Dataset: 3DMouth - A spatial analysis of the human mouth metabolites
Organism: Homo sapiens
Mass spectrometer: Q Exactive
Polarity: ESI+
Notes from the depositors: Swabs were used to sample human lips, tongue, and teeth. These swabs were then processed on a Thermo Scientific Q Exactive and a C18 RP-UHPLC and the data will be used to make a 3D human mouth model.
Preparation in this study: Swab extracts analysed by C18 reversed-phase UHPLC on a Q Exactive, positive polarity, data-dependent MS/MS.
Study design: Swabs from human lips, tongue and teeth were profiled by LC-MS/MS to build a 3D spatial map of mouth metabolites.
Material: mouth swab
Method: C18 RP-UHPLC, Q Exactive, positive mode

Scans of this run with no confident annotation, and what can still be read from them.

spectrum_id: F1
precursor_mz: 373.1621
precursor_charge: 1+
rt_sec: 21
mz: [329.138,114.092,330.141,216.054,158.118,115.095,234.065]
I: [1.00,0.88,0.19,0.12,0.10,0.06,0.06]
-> Ion formula probably C14H26N2NaO8+. This ion alone may not settle the call.

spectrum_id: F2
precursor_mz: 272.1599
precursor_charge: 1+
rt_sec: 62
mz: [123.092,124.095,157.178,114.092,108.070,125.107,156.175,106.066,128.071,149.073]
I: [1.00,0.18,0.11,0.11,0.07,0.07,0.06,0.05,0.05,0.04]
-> Ion formula probably C15H19N4O+. What was isolated is the M+1 isotope of that ion.

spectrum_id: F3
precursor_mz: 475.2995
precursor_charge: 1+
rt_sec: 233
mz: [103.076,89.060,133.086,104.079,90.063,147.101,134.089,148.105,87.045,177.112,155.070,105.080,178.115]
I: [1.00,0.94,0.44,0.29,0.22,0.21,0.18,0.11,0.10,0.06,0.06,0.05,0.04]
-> Ion formula probably C21H45O11+. What was isolated is the M+2 isotope of that ion.

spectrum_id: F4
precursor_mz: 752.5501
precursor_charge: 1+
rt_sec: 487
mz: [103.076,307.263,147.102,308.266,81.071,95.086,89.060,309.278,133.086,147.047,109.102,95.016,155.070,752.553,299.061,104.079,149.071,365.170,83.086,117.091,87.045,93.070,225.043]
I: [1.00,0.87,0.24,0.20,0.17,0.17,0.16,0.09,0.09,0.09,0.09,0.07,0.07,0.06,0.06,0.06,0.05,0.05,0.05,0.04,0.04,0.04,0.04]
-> Fragments with one fitting formula: 95.086 C7H11+, 89.060 C4H9O2+, 81.071 C6H9+. Commonly read as 89.060 (polyethylene glycol unit), though other structures fit.

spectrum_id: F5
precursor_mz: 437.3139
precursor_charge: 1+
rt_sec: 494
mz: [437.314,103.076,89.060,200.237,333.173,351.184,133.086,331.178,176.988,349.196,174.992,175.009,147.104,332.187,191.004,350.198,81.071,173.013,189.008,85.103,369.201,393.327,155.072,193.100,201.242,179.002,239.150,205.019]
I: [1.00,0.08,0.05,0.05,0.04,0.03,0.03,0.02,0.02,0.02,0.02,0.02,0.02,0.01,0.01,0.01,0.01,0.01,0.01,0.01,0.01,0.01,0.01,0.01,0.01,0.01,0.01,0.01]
assignment: ["precursor","C5H11O2+",null,"C13H30N+",null,null,null,null,null,null,null,null,null,null,null,null,"C6H9+",null,null,"C6H13+",null,"C25H42N2Na+ (CO2 lost)",null,null,null,null,"C14H20N2Na+",null]
-> Likely formula C26H42N2O2 ([M+Na]+, ion C26H42N2NaO2+). Class: Benzene and substituted derivatives. This ion alone may not settle the call.

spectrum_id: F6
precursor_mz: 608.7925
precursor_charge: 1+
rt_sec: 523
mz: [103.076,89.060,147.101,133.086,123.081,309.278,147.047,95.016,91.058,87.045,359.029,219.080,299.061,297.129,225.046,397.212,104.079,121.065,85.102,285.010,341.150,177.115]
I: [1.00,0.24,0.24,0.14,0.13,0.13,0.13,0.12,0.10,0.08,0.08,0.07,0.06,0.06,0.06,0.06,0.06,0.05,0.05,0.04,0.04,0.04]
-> Fragments with one fitting formula: 89.060 C4H9O2+, 87.045 C4H7O2+, 85.102 C6H13+. Commonly read as 89.060 (polyethylene glycol unit), though other structures fit.

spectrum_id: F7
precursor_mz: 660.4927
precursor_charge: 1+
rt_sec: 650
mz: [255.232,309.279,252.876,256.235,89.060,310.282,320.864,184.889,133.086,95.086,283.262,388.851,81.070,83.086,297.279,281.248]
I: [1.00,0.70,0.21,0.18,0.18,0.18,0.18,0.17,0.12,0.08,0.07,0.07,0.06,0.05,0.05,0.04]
assignment: ["C16H31O2+","C20H37O2+",null,null,"C4H9O2+",null,null,null,"C6H13O3+","C7H11+","C18H35O2+",null,"C6H9+","C6H11+","C19H37O2+","C18H33O2+"]
-> Ion formula probably C32H70NO12+. The call may need more than this one scan.
